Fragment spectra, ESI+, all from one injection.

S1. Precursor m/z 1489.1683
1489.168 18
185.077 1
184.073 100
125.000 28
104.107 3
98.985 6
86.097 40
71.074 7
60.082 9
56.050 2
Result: Unassigned. tR 13.6 min.

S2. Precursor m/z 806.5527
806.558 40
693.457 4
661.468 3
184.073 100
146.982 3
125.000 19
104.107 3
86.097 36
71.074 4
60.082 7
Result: Likely formula C42H80NO11P ([M+H]+, ion C42H81NO11P+). Estimated probability 0.79. tR 13.6 min.
Fragment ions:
- m/z 806.558 C42H81NO11P+ precursor
- m/z 184.073 C5H15NO4P+
- m/z 125.000 C2H6O4P+
- m/z 86.097 C5H12N+
- m/z 60.082 C3H10N+

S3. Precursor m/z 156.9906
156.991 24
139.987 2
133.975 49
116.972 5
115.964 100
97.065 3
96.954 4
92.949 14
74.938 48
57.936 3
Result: Likely inorganic or metal-containing ion. Estimated probability 0.80. tR 13.7 min.

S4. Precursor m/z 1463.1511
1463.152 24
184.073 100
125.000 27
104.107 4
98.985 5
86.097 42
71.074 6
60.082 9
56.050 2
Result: Unassigned. tR 13.7 min.

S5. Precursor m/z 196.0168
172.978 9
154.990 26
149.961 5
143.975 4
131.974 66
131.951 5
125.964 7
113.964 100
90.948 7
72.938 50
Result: Likely inorganic or metal-containing ion. Estimated probability 0.80. tR 13.8 min.

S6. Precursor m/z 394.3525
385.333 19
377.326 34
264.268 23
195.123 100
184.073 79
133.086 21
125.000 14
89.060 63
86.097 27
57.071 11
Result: Unknown. tR 13.9 min.

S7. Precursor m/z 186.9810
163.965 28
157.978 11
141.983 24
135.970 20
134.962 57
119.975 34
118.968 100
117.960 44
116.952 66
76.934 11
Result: Likely inorganic or metal-containing ion. Estimated probability 0.80. tR 13.9 min.

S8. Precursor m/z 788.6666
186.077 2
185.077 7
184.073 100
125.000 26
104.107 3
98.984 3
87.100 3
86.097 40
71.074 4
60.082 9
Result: Unknown. tR 14.0 min.

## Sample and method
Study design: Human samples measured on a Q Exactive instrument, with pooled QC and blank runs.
Sample metadata: run type: blank; method: Q Exactive
Data set: data grenoble-08-06-2020-blabla
Repository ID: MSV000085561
